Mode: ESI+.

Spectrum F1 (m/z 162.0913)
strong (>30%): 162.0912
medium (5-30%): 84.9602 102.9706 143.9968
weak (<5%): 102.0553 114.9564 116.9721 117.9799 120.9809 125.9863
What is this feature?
The ion is C10H12NO+. Another ion of the same compound would help confirm this. RT = 108 s

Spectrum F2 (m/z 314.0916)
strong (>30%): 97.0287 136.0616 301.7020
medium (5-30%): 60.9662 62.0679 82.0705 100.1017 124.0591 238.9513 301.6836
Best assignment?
Best ion formula, uncertain: C11H16N5O4S+. Estimated probability 0.51. RT = 75 s.
Structure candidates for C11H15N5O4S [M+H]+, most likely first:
  0.23 5'-Deoxy-5'-(methylsulfinyl)adenosine, C[S+]([O-])CC1OC(n2cnc3c(N)ncnc32)C(O)C1O
  0.77 none of these
Fragment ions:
  97.0287 C5H5O2+

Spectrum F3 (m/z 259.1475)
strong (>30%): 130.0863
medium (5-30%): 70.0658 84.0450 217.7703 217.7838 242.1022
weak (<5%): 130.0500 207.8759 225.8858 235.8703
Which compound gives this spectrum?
By mass alone: 130.0863 C6H12NO2+, 84.0450 C4H6NO+. Candidate ion formulas, none certain: C12H23N2O2S+ (score 0.23, explains 36%). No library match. RT = 107 s

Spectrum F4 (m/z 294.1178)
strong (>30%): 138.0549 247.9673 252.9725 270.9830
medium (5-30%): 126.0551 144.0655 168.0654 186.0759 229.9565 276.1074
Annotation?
Likely formula C11H19NO8 ([M+H]+, ion C11H20NO8+). Some main peaks are unassigned, so the spectrum may be mixed. RT = 101 s

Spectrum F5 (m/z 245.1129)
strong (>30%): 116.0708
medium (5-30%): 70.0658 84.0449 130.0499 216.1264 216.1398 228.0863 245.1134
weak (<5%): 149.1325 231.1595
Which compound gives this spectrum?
Tentatively gamma-Glutamylproline, NC(CCC(=O)N1CCCC1C(=O)O)C(=O)O (C10H16N2O5, [M+H]+). Likely class: Carboxylic acids and derivatives. Estimated probability 0.59. RT = 90 s.
Structure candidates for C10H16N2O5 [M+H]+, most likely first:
  0.59 gamma-Glutamylproline, NC(CCC(=O)N1CCCC1C(=O)O)C(=O)O
  0.04 Glu-Pro, NC(CCC(=O)O)C(=O)N1CCCC1C(=O)O
  0.37 none of these
Fragment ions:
  245.1134 C10H17N2O5+ precursor
  228.0863 C10H14NO5+ loss of NH3
  130.0499 C5H8NO3+
  116.0708 C5H10NO2+
  84.0449 C4H6NO+
  70.0658 C4H8N+

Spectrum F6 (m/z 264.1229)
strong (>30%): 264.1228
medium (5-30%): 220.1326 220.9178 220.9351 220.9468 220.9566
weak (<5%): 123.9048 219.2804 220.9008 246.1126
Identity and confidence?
The ion is C14H18NO4+. This scan alone may not settle the call. RT = 102 s

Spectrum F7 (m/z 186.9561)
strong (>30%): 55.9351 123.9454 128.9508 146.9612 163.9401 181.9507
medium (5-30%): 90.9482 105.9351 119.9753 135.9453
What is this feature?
Likely inorganic or metal-containing ion. Estimated probability 0.80. RT = 109 s

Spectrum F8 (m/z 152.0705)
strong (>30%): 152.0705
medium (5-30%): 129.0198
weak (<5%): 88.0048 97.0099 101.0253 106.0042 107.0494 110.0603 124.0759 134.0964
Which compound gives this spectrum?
Likely formula C8H9NO2 ([M+H]+, ion C8H10NO2+). RT = 78 s

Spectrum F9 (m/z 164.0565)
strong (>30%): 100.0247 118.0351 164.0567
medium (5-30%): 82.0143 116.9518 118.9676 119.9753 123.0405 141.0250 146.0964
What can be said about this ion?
No formula scored well. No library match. RT = 76 s

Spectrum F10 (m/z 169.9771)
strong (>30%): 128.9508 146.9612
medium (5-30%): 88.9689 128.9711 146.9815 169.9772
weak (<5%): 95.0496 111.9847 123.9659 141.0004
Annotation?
Likely inorganic or metal-containing ion. Estimated probability 0.80. RT = 109 s

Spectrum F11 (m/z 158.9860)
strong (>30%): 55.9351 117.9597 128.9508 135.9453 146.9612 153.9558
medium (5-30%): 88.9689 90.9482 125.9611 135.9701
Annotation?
Likely inorganic or metal-containing ion. Estimated probability 0.80. RT = 106 s

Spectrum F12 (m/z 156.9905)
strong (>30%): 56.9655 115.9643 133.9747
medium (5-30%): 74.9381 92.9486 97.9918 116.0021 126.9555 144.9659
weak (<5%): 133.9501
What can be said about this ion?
Likely inorganic or metal-containing ion. Estimated probability 0.80. RT = 79 s

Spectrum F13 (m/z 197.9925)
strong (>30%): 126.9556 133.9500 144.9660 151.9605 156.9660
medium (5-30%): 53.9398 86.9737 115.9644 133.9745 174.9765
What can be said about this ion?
Likely inorganic or metal-containing ion. Estimated probability 0.80. RT = 97 s

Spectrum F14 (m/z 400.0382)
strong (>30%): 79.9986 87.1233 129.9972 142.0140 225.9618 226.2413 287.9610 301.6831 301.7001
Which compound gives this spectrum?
Likely inorganic or metal-containing ion. This scan alone may not settle the call. Estimated probability 0.78. RT = 93 s

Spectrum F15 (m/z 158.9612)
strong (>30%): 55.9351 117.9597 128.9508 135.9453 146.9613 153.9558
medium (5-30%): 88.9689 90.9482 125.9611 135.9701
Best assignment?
Likely inorganic or metal-containing ion. Estimated probability 0.80. RT = 101 s

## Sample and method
Species named by the depositors: Synechococcus and Environmental
Instrument: Q-Exactive HF
Preparation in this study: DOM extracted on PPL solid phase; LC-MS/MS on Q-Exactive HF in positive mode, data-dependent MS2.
Method: Q-Exactive HF, positive mode, MS2
Project: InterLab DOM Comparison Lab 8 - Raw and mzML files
Tags: InterLab DOM Samples
Accession: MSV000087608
